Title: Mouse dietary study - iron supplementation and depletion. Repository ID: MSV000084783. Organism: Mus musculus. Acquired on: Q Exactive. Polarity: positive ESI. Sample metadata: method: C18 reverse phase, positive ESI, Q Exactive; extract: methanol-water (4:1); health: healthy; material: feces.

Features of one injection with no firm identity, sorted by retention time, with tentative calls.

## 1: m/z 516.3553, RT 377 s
109.1016	8	C8H13+
138.1278	15	C9H16N+
170.1172	8
188.1286	18	C9H18NO3+
194.1174	8	C11H16NO2+
212.1281	19	C11H18NO3+
230.1386	25	C11H20NO4+
306.2424	11	C19H32NO2+
342.2638	18	C19H36NO4+ loss of C8H14O4
380.2438	5
470.2594	5
480.3341	6	C27H46NO6+ loss of 2 H2O
498.3440	21	C27H48NO7+ loss of H2O
516.3541	100	C27H50NO8+ precursor
Which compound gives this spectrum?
Best ion formula, uncertain: C27H50NO8+. A better scan would help confirm this. Estimated probability 0.81.

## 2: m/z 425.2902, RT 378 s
95.0861	10	C7H11+
121.1017	9	C9H13+
139.1119	10	C9H15O+
145.1013	10	C11H13+
159.1169	10	C12H15+
171.1170	8	C13H15+
185.1327	9	C14H17+
211.1484	8	C16H19+
225.1640	10	C17H21+
227.1795	80	C17H23+ loss of C7H18O6
335.2186	100
353.2477	73	C24H33O2+ loss of H8O4
371.2584	94	C24H35O3+ loss of 3 H2O
389.2692	36	C24H37O4+ loss of 2 H2O
Identity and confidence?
Likely formula C24H40O6 ([M+H]+, ion C24H41O6+). Estimated probability 0.94.
Candidates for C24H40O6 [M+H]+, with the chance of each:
CC(CCC(=O)O)C1CCC2C3C(O)C(O)C4CC(O)CCC4(C)C3CC(O)C12C (0.17)
CC(CCC(=O)O)C1(O)CCC2C3C(O)CC4CC(O)CCC4(C)C3CC(O)C21C (0.12)
CC(CCC(=O)O)C1C(O)CC2C3C(O)CC4CC(O)CCC4(C)C3CC(O)C21C (0.08)
1beta-Hydroxycholic acid, CC(CCC(=O)O)C1CCC2C3C(O)CC4CC(O)CC(O)C4(C)C3CC(O)C12C (0.08)
something else (0.55)

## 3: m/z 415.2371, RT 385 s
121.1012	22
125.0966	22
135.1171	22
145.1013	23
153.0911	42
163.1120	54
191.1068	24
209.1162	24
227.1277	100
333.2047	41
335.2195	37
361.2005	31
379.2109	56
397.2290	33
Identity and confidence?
Precursor loses H2O to 397.2290. Fragments with one fitting formula: 145.1013 C11H13+, 135.1171 C10H15+, 125.0966 C8H13O+, 121.1012 C9H13+.

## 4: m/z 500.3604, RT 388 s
109.1017	7	C8H13+
172.1335	18	C9H18NO2+
182.1540	11	C11H20NO+
211.1333	20	C12H19O3+
214.1441	24	C11H20NO3+
293.2110	18	C18H29O3+
294.2428	20	C18H32NO2+
312.2179	56	C17H30NO4+ loss of C10H20O3
312.2545	38	C18H34NO3+ loss of C9H16O4
314.2333	7	C17H32NO4+ loss of C10H18O3
370.2589	9	C20H36NO5+ loss of C7H14O2
464.3401	22	C27H46NO5+ loss of 2 H2O
482.3508	15	C27H48NO6+ loss of H2O
500.3596	100	C27H50NO7+ precursor
Best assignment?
Best ion formula, uncertain: C27H50NO7+. Estimated probability 0.89.

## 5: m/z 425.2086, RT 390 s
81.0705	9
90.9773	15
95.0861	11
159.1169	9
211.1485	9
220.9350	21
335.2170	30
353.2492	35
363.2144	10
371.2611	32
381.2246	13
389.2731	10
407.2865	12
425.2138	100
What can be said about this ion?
Fragments with one fitting formula: 159.1169 C12H15+, 95.0861 C7H11+, 81.0705 C6H9+.

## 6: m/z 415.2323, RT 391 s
121.1013	24	C9H13+
125.0965	18	C8H13O+
135.1170	29	C10H15+
137.0598	25	C8H9O2+
145.1013	23	C11H13+
153.0914	43	C9H13O2+
163.1118	51	C11H15O+
189.1117	17
191.1072	20	C12H15O2+
227.1279	100	C12H19O4+ loss of C9H16O4
335.2186	28
361.2003	19
379.2106	45
397.2212	35
Annotation?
Best ion formula, uncertain: C21H35O8+. Estimated probability 0.69.

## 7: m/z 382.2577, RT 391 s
139.1121	2
155.1063	1
182.1154	2
208.1318	2
209.1150	23	C10H18NaO3+ loss of C9H19NO2
211.1322	1
223.1306	8	C11H20NaO3+ loss of C8H17NO2
247.1303	3
250.1419	2
268.1516	2
347.2195	11
364.2461	85	C19H35NNaO4+ loss of H2O
365.2301	8	C19H34NaO5+ loss of NH3
382.2569	100	C19H37NNaO5+ precursor
Identity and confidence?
Best ion formula, uncertain: C19H37NNaO5+. Estimated probability 0.64.

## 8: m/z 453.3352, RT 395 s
81.0706	1
89.0427	2
107.0861	1
191.1188	2
209.1301	3	C11H17N2O2+
237.1615	2
265.1910	2
351.2288	3	C19H31N2O4+ loss of C6H14O
353.1703	1
371.1811	4
417.2263	1
417.3125	12	C25H41N2O3+ loss of 2 H2O
435.3224	62	C25H43N2O4+ loss of H2O
453.3336	100	C25H45N2O5+ precursor
Which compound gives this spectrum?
Best ion formula, uncertain: C25H45N2O5+. Estimated probability 0.74.

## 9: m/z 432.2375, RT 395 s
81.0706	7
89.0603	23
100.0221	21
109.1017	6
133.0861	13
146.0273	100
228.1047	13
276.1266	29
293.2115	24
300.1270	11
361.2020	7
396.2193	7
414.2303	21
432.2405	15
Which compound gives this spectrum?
Fragments with one fitting formula: 109.1017 C8H13+, 89.0603 C4H9O2+, 81.0706 C6H9+.

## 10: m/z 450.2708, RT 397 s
121.1016	20	C9H13+
135.1171	12	C10H15+
139.1119	12	C9H15O+
153.0912	12	C9H13O2+
163.1119	31	C11H15O+
181.1223	11	C11H17O2+
189.1123	13	C9H17O4+
191.1069	11	C12H15O2+
209.1174	18	C12H17O3+
227.1280	80	C12H19O4+
245.1386	100	C12H21O5+
361.2017	11	C21H29O5+ loss of H11NO4
379.2122	28	C21H31O6+ loss of H9NO3
397.2226	76	C21H33O7+ loss of 2 H2O + NH3
Which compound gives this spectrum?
Likely formula C21H36O9 ([M+NH4]+, ion C21H40NO9+). Estimated probability 0.87.

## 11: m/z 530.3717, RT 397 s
125.0963	5	C8H13O+
138.1280	23	C9H16N+
202.1436	4	C10H20NO3+
208.1336	14	C12H18NO2+
226.1441	20	C12H20NO3+
244.1546	30	C12H22NO4+
296.2227	4	C17H30NO3+
306.2428	15	C19H32NO2+
324.2529	6	C19H34NO3+
342.2643	25	C19H36NO4+ loss of C9H16O4
416.2639	5	C21H38NO7+ loss of C7H14O
494.3511	5	C28H48NO6+ loss of 2 H2O
512.3599	31	C28H50NO7+ loss of H2O
530.3704	100	C28H52NO8+ precursor
What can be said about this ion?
Best ion formula, uncertain: C28H52NO8+. Estimated probability 0.87.

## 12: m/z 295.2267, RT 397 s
79.0550	27	C6H7+
81.0706	45	C6H9+
90.9773	27
93.0705	40	C7H9+
95.0862	32	C7H11+
97.1018	39	C7H13+ loss of C11H18O3
99.0811	37	C6H11O+ loss of C12H20O2
107.0861	31	C8H11+ loss of C10H20O3
109.1017	25	C8H13+ loss of C10H18O3
121.1016	24	C9H13+ loss of C9H18O3
125.0964	39	C8H13O+ loss of C10H18O2
151.1120	39	C10H15O+ loss of C8H16O2
263.2120	52
277.2158	100
Which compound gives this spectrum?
Composition C18H31O3+; not identified further. Estimated probability 1.00.

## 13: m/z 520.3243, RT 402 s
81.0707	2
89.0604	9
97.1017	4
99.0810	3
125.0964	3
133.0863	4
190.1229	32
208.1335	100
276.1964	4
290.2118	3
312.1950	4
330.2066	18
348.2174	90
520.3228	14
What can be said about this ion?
Tentative formulas, best first: C27H47NNaO7+ 0.16. Fragments with one fitting formula: 89.0604 C4H9O2+.

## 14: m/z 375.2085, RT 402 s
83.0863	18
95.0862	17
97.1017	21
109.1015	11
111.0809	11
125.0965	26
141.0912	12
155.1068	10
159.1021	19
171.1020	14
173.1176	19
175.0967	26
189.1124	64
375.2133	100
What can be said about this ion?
Fragments with one fitting formula: 111.0809 C7H11O+, 109.1015 C8H13+, 97.1017 C7H13+, 95.0862 C7H11+, 83.0863 C6H11+.

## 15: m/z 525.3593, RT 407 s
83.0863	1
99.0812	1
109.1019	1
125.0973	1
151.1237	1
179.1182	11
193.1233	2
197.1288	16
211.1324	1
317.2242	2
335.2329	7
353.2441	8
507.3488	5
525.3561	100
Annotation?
Precursor loses H2O to 507.3488. Fragments with one fitting formula: 151.1237 C9H15N2+, 125.0973 C8H13O+, 109.1019 C8H13+, 99.0812 C6H11O+, 83.0863 C6H11+.

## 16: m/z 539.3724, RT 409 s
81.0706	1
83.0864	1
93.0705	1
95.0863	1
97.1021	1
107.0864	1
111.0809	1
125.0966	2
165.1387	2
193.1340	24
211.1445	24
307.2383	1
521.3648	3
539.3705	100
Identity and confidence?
Tentative formulas, best first: C26H55N2O7S+ 0.24. Precursor loses H2O to 521.3648. Fragments with one fitting formula: 165.1387 C10H17N2+, 125.0966 C8H13O+, 97.1021 C7H13+.

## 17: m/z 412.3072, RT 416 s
107.0860	2
159.1167	4
171.1169	4
199.1485	3
213.1279	5	C15H17O+ loss of C8H25NO4
213.1640	5	C16H21+ loss of C7H21NO5
231.1380	4
279.2094	2
281.2266	7	C21H29+ loss of C2H13NO5
305.2263	4
323.2373	12	C23H31O+ loss of H11NO4
341.2479	100	C23H33O2+ loss of H9NO3
359.2585	28	C23H35O3+ loss of 2 H2O + NH3
377.2684	2
Identity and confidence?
Tentatively Norcholic acid, CC(CC(=O)O)C1CCC2C3C(O)CC4CC(O)CCC4(C)C3CC(O)C12C (C23H38O5, [M+NH4]+). Likely class: Steroids and steroid derivatives. Estimated probability 0.53.
Candidates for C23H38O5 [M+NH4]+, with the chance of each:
Norcholic acid, CC(CC(=O)O)C1CCC2C3C(O)CC4CC(O)CCC4(C)C3CC(O)C12C (0.53)
CC(CCC(=O)O)C1CCC2C1C(O)CC1C2C(O)CC2CC(O)CCC21C (0.08)
CC(CCC(=O)O)C1CCC2C3C(O)CC4CC(O)CCC4C3CC(O)C12C (0.05)
Noravicholic acid, CC(CC(=O)O)C1C(O)CC2C3C(O)CC4CC(O)CCC4(C)C3CCC21C (0.04)
CC(CCC(=O)O)C1C(O)CC2C1CCC1C2C(O)CC2CC(O)CCC21C (0.04)
something else (0.26)

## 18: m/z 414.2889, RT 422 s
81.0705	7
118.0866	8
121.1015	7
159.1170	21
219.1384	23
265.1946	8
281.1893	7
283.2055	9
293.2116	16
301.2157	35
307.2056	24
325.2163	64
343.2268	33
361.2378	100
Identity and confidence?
Fragments with one fitting formula: 159.1170 C12H15+, 121.1015 C9H13+, 118.0866 C5H12NO2+, 81.0705 C6H9+.

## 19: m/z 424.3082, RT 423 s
95.0861	5	C7H11+
119.0859	5	C9H11+
211.1476	9
229.1589	11	C16H21O+ loss of C8H21NO4
245.1545	7
271.1690	5
277.1946	8
283.2062	7
293.1907	9	C21H25O+ loss of C3H17NO4
317.2271	9
335.2375	46	C24H31O+ loss of H11NO4
353.2477	100	C24H33O2+ loss of H9NO3
371.2586	79	C24H35O3+ loss of 2 H2O + NH3
424.3107	17	C24H42NO5+ precursor
Best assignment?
Tentatively 3-alpha-7-beta-12-keto, CC(CCC(=O)O)C1CCC2C3C(O)CC4CC(O)CCC4(C)C3CC(=O)C12C (C24H38O5, [M+NH4]+). Likely class: Steroids and steroid derivatives. Estimated probability 0.51.
Candidates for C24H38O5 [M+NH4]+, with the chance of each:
3-alpha-7-beta-12-keto, CC(CCC(=O)O)C1CCC2C3C(O)CC4CC(O)CCC4(C)C3CC(=O)C12C (0.51)
CC(CCC(=O)O)C1CCC2C3CC(O)C4CC(O)CCC4(C)C3CC(=O)C12C (0.04)
something else (0.45)

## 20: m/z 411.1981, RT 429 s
81.0706	1
179.1046	7	C9H16NaO2+
195.0995	22	C9H16NaO3+
211.0944	71	C9H16NaO4+
223.0945	3	C10H16NaO4+ loss of C9H16O4
241.1049	8	C10H18NaO5+ loss of C9H14O3
375.2157	1
393.2281	1
411.1983	100	C19H32NaO8+ precursor
What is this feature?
Likely formula C19H32O8 ([M+Na]+, ion C19H32NaO8+). Estimated probability 0.88.
Candidates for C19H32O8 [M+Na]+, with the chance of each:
9-(8-carboxyoctanoyloxymethoxy)-9-oxononanoic acid, O=C(O)CCCCCCCC(=O)OCOC(=O)CCCCCCCC(=O)O (0.11)
something else (0.89)

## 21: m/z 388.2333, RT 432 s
95.0861	32	C7H11+
97.1018	27	C7H13+
109.1017	25	C8H13+
121.1016	18	C9H13+
125.0965	38	C8H13O+
137.0963	57	C9H13O+
149.0963	19	C10H13O+
163.1120	23	C11H15O+
189.1124	47	C9H17O4+ loss of C10H17NO3
194.1177	18	C11H16NO2+ loss of C8H18O5
200.1286	98	C10H18NO3+ loss of C9H16O4
226.1441	44	C12H20NO3+ loss of C7H14O4
254.1390	100	C13H20NO4+ loss of C6H14O3
272.1493	33	C13H22NO5+ loss of C6H12O2
Best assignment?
Best ion formula, uncertain: C19H34NO7+. This ion alone may not settle the call. Estimated probability 0.87.

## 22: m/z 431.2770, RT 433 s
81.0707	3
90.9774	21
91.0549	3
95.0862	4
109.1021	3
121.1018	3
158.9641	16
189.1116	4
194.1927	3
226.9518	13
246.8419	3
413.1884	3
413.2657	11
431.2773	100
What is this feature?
Fragments with one fitting formula: 121.1018 C9H13+, 109.1021 C8H13+, 95.0862 C7H11+, 91.0549 C7H7+, 81.0707 C6H9+.

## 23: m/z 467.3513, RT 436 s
93.0704	2
99.0811	2
107.0861	1
139.1232	2
194.9362	1
223.1455	2
262.9232	3
321.2530	2
337.2137	2
413.3164	2	C26H41N2O2+ loss of 3 H2O
431.3257	11
449.2521	1
449.3376	56	C26H45N2O4+ loss of H2O
467.3481	100	C26H47N2O5+ precursor
Best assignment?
Best ion formula, uncertain: C26H47N2O5+. Estimated probability 0.52.

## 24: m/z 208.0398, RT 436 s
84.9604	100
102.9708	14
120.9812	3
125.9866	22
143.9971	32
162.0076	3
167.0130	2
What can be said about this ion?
Probably not a sample metabolite as such: calcium adduct ion, CaC7H10N3O2+. Estimated probability 0.80.

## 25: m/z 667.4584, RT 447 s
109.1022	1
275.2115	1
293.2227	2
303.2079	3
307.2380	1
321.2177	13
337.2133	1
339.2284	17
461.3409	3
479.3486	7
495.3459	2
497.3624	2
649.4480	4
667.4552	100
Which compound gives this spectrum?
Precursor loses H2O to 649.4480. Fragments with one fitting formula: 109.1022 C8H13+.

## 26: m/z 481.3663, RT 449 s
81.0704	1
93.0702	1
95.0857	1
191.1542	1
237.1607	3	C13H21N2O2+
305.2232	1
333.2179	1
335.1899	2
335.2692	2
351.2279	3	C19H31N2O4+ loss of C8H18O
427.3320	2
445.3430	11	C27H45N2O3+ loss of 2 H2O
463.3541	55	C27H47N2O4+ loss of H2O
481.3648	100	C27H49N2O5+ precursor
Annotation?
Best ion formula, uncertain: C27H49N2O5+. Estimated probability 0.59.

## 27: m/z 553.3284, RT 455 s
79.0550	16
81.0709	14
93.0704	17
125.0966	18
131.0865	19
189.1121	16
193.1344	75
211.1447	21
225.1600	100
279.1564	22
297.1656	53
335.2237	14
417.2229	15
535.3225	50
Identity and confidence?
Fragments with one fitting formula: 131.0865 C10H11+, 125.0966 C8H13O+, 93.0704 C7H9+, 81.0709 C6H9+, 79.0550 C6H7+.

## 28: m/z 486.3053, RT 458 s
81.0706	17	C6H9+
116.1074	40	C6H14NO+
137.0598	38	C8H9O2+
140.0705	23	C7H10NO2+
142.1227	25	C8H16NO+
155.0703	35	C8H11O3+
167.0706	21	C9H11O3+
236.1645	40	C14H22NO2+
237.1486	81	C14H21O3+
254.1748	20	C14H24NO3+
293.2103	17
324.2173	19	C18H30NO4+ loss of C7H14O4
342.2303	29	C18H32NO5+ loss of C7H12O3
370.2595	100	C20H36NO5+ loss of C5H8O3
What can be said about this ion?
Best ion formula, uncertain: C25H44NO8+. Estimated probability 0.54.

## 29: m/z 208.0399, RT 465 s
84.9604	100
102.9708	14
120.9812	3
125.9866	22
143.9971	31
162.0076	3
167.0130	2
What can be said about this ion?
Probably not a sample metabolite as such: calcium adduct ion, CaC7H10N3O2+. Estimated probability 0.80.
